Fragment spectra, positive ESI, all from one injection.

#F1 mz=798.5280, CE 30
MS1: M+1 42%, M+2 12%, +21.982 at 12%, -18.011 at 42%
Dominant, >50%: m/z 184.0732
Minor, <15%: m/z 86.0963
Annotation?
Best ion formula, uncertain: C43H77NO10P+. Class: Glycerophospholipids. It comes off at 343 s.
Peaks: 184.0732 C5H15NO4P+; 86.0963 C5H12N+

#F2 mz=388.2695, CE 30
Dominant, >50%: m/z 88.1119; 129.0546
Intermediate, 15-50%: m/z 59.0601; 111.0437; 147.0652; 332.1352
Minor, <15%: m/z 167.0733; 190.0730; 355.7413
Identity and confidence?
The ion is C20H38NO6+. This scan alone may not settle the call. The spectrum may be mixed. It comes off at 342 s.
Peaks: 167.0733 C12H9N+•; 147.0652 C6H11O4+; 129.0546 C6H9O3+; 111.0437 C6H7O2+; 88.1119 C5H14N+

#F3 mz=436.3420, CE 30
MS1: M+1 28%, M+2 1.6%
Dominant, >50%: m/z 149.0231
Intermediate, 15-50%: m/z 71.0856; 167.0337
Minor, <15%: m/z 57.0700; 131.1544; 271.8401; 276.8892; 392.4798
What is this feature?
C26H46NO4+; most likely C26H42O4 as [M+NH4]+. No structure assigned. Class: Benzene and substituted derivatives. It comes off at 343 s.
Chance of each structure for C26H42O4 [M+NH4]+: 0.11 Dinonyl phthalate, CCCCCCCCCOC(=O)c1ccccc1C(=O)OCCCCCCCCC; 0.05 Octyl decyl phthalate, CCCCCCCCCCOC(=O)c1ccccc1C(=O)OCCCCCCCC; 0.04 1-O-heptyl 2-O-undecyl benzene-1,2-dicarboxylate, CCCCCCCCCCCOC(=O)c1ccccc1C(=O)OCCCCCCC; 0.03 bis(2-ethylheptyl) benzene-1,2-dicarboxylate, CCCCCC(CC)COC(=O)c1ccccc1C(=O)OCC(CC)CCCCC; 0.77 something else
Peaks: 167.0337 C8H7O4+; 149.0231 C8H5O3+; 71.0856 C5H11+; 57.0700 C4H9+

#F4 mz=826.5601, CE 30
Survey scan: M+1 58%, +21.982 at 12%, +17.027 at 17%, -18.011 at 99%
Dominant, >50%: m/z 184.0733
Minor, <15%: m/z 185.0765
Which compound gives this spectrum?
Best ion formula, uncertain: C45H81NO10P+. Class: Glycerophospholipids. It comes off at 343 s.
Chance of each structure for C45H80NO10P [M+H]+: 0.13 CCCCCCCCCCCCCCCCC(=O)OCC(COP(=O)([O-])OCC[N+](C)(C)C)OC(=O)CCCC=CCC1C=CC(=O)C1C=CC(O)CCCCC; 0.07 CCCCCCCCCCCCCCCCC(=O)OC(COC(=O)CCCC=CCC1C=CC(=O)C1C=CC(O)CCCCC)COP(=O)([O-])OCC[N+](C)(C)C; 0.80 something else
Peaks: 184.0733 C5H15NO4P+

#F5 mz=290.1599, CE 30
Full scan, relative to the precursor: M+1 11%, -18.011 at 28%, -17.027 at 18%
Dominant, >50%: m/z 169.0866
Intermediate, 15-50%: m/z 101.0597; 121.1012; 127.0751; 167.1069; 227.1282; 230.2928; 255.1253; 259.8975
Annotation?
C13H24NO6+; most likely C13H20O6 as [M+NH4]+. No structure assigned. It comes off at 342 s.
Peaks: 227.1282 C12H19O4+; 169.0866 C9H13O3+; 167.1069 C10H15O2+; 127.0751 C7H11O2+; 121.1012 C9H13+; 101.0597 C5H9O2+

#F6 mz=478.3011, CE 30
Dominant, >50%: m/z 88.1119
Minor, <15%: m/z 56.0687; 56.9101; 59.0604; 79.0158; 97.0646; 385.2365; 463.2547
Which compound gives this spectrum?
Fragments with one fitting formula: 97.0646 C6H9O+, 88.1119 C5H14N+, 59.0604 C2H7N2+. Formula candidates: C23H44NO9+, score 0.35. The spectrum may be mixed. It comes off at 342 s.

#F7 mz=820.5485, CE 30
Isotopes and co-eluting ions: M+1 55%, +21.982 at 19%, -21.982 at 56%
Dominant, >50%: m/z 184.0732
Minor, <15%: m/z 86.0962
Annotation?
Probably PC 38:7;O, C46H78NO9P, as [M+H]+. It comes off at 343 s.
Peaks: 184.0732 C5H15NO4P+; 86.0962 C5H12N+

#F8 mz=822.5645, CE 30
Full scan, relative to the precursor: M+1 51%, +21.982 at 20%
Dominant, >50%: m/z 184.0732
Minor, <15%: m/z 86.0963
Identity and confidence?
C46H81NO9P+; most likely C46H80NO9P as [M+H]+. No structure assigned. Class: Glycerophospholipids. It comes off at 343 s.
Peaks: 184.0732 C5H15NO4P+

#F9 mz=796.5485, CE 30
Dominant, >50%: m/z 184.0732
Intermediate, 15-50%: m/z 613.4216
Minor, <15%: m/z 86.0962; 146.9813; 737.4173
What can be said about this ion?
Probably PC 36:5;O, C44H78NO9P, as [M+H]+. The spectrum may be mixed. It comes off at 342 s.
Peaks: 613.4216 C34H62O7P+; 184.0732 C5H15NO4P+; 86.0962 C5H12N+

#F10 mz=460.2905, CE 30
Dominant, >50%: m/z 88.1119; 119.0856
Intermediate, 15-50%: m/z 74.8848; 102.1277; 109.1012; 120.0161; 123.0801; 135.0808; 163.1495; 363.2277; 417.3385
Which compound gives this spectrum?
Best ion formula, uncertain: C23H42NO8+. This spectrum alone may not be enough to confirm it. The spectrum may be mixed. It comes off at 342 s.
Peaks: 135.0808 C9H11O+; 123.0801 C8H11O+; 119.0856 C9H11+; 109.1012 C8H13+

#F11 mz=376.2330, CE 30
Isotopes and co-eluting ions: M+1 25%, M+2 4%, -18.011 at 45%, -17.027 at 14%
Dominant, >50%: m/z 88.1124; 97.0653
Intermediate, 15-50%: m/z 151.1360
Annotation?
The ion is C18H34NO7+. This scan alone may not settle the call. It comes off at 343 s.
Peaks: 97.0653 C6H9O+; 88.1124 C5H14N+

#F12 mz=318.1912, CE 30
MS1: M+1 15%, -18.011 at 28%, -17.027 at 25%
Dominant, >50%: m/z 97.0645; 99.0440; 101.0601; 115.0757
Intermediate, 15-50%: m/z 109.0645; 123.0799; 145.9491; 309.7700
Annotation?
C15H28NO6+; most likely C15H24O6 as [M+NH4]+. No structure assigned. It comes off at 342 s.
Peaks: 123.0799 C8H11O+; 115.0757 C6H11O2+; 109.0645 C7H9O+; 101.0601 C5H9O2+; 99.0440 C5H7O2+; 97.0645 C6H9O+

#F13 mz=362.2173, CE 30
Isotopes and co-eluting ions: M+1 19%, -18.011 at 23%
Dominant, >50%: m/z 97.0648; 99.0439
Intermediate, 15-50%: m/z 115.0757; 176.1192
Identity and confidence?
Best ion formula, uncertain: C17H32NO7+. It comes off at 343 s.
Chance of each structure for C17H28O7 [M+NH4]+: 0.30 [6-oxo-6-(2-prop-2-enoyloxyethoxy)hexyl] 6-hydroxyhexanoate, C=CC(=O)OCCOC(=O)CCCCCOC(=O)CCCCCO; 0.70 something else
Peaks: 176.1192 C12H16O+•; 115.0757 C6H11O2+; 99.0439 C5H7O2+; 97.0648 C6H9O+

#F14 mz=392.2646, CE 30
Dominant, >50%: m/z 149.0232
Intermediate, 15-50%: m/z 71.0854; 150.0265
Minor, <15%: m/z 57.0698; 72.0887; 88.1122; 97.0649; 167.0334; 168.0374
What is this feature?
Best ion formula, uncertain: C19H38NO7+. This ion alone may not settle the call. The spectrum may be mixed. It comes off at 342 s.
Peaks: 167.0334 C8H7O4+; 149.0232 C8H5O3+; 88.1122 C5H14N+; 71.0854 C5H11+; 57.0698 C4H9+

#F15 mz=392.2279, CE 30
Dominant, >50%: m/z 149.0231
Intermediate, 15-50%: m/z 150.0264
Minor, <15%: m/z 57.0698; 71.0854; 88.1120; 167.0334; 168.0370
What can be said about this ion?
Best ion formula, uncertain: C18H34NO8+. This ion alone may not settle the call. The spectrum may be mixed. It comes off at 344 s.
Peaks: 167.0334 C8H7O4+; 149.0231 C8H5O3+; 88.1120 C5H14N+; 71.0854 C5H11+; 57.0698 C4H9+

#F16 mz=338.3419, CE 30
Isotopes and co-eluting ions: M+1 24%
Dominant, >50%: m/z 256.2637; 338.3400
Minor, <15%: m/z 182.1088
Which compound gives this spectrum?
The ion is C22H44NO+. This scan alone may not settle the call. It comes off at 343 s.
Peaks: 338.3400 C22H44NO+ (precursor); 256.2637 C16H34NO+

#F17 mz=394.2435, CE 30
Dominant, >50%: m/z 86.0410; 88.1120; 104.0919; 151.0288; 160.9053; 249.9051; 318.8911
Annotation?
Best ion formula, uncertain: C18H36NO8+. This ion alone may not settle the call. Much of the strong signal is not assigned to this ion. The spectrum may be mixed. It comes off at 342 s.

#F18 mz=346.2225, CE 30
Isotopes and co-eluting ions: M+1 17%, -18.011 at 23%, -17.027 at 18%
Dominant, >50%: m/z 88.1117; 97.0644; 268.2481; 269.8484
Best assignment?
Best ion formula, uncertain: C17H32NO6+. This scan alone may not settle the call. It comes off at 342 s.
Peaks: 97.0644 C6H9O+; 88.1117 C5H14N+

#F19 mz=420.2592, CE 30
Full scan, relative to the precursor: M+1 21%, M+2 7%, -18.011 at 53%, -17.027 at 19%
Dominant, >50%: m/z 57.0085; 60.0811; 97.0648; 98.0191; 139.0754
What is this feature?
Best ion formula, uncertain: C20H38NO8+. It comes off at 343 s.
Peaks: 139.0754 C8H11O2+; 97.0648 C6H9O+; 60.0811 C3H10N+

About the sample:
Species: Caenorhabditis elegans
Mass spectrometer: Thermo Orbitrap ID-X Tribrid
Study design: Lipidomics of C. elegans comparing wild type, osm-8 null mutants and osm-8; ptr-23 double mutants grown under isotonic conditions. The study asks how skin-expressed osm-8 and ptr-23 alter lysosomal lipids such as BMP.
Genotype: wild type
Method: positive mode lipidomics, C18
Time: day 1 adult
Material: whole worms (day 1 adults)
Medium: NGM plates with OP50, 51 mM NaCl
Data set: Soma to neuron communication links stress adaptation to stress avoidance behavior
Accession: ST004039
